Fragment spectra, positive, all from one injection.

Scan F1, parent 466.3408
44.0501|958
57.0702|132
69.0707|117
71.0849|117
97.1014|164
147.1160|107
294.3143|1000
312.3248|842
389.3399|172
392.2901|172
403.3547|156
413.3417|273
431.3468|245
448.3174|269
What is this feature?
Low-mass fragments fit 97.1014 C7H13+, 71.0849 C5H11+, 57.0702 C4H9+.

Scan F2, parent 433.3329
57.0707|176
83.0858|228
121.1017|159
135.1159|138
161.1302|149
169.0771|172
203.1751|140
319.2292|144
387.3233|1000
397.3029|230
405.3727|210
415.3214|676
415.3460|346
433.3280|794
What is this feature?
Mass differences fit H2O to 415.3214. Low-mass fragments fit 83.0858 C6H11+.

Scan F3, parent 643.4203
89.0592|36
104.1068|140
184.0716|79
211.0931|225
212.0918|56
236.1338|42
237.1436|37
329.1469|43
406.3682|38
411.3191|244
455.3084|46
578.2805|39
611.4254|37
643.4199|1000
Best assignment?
Low-mass fragments fit 104.1068 C5H14NO+, 89.0592 C4H9O2+. Possible markers: 104.1068 (choline).

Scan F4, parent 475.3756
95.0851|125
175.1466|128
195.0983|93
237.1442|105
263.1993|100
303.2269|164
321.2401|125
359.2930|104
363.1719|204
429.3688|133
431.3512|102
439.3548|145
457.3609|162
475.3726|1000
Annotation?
Mass differences fit 2 H2O to 439.3548, CH2O2 to 429.3688. Low-mass fragments fit 95.0851 C7H11+.

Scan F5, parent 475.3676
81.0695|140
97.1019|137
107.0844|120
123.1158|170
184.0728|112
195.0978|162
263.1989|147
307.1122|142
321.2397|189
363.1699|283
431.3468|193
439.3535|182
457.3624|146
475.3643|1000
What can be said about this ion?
Low-mass fragments fit 81.0695 C6H9+.

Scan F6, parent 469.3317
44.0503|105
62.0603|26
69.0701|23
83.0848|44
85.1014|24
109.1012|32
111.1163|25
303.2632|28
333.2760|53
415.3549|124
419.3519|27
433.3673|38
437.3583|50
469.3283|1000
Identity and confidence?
Low-mass fragments fit 111.1163 C8H15+, 109.1012 C8H13+, 85.1014 C6H13+, 69.0701 C5H9+, 62.0603 C2H8NO+.

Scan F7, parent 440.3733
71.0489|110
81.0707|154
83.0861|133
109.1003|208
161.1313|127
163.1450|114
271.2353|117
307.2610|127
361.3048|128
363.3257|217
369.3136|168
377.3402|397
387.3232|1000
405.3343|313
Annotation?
Tentative composition C26H50NO4+.

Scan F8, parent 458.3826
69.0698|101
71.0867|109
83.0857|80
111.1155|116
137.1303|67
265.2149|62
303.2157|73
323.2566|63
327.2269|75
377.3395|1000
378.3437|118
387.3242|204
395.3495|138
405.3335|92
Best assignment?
Tentative composition C26H52NO5+. Another ion of the same compound would help confirm this.

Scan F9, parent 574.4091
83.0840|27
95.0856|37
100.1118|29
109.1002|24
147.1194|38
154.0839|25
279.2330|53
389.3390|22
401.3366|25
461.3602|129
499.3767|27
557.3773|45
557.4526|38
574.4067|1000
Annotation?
Mass differences fit C2H5NO2 to 499.3767. Low-mass fragments fit 100.1118 C6H14N+, 95.0856 C7H11+.

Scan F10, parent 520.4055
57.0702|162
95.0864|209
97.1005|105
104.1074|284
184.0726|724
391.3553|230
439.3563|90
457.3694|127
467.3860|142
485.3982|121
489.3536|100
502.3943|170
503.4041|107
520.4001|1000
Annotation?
Mass differences fit H2O to 502.3943. Low-mass fragments fit 57.0702 C4H9+.

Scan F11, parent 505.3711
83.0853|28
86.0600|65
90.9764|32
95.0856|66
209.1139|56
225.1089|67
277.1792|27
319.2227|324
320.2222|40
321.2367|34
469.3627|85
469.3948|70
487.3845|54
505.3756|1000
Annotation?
Mass differences fit HCl to 469.3948. Low-mass fragments fit 95.0856 C7H11+, 86.0600 C4H8NO+, 83.0853 C6H11+.

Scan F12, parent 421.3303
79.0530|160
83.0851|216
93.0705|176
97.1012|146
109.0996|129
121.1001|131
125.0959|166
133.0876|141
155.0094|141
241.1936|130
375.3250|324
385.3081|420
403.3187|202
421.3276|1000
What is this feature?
Mass differences fit H2O to 403.3187, 2 H2O to 385.3081, CH2O2 to 375.3250. Low-mass fragments fit 125.0959 C8H13O+, 97.1012 C7H13+, 83.0851 C6H11+.

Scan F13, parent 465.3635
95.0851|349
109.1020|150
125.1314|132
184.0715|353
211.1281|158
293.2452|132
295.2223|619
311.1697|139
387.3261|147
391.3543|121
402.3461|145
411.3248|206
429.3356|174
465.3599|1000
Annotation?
Low-mass fragments fit 95.0851 C7H11+.

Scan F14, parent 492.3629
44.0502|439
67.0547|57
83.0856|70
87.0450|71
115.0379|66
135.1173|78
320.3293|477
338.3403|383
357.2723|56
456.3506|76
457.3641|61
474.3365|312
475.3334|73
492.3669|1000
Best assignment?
Low-mass fragments fit 83.0856 C6H11+.

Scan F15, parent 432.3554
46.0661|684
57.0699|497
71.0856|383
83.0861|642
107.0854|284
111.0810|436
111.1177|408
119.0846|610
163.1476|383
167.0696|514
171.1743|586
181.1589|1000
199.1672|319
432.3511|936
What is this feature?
Low-mass fragments fit 171.1743 C11H23O+, 163.1476 C12H19+, 107.0854 C8H11+, 71.0856 C5H11+, 57.0699 C4H9+.

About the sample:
Source: Homo sapiens
Mass spectrometer: 6545 Q-TOF LC/MS
Study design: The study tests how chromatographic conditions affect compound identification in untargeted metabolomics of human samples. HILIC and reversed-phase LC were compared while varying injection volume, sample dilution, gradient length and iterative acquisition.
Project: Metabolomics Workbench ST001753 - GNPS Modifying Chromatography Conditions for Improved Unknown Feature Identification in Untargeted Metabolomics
Keywords: GNPS
Repository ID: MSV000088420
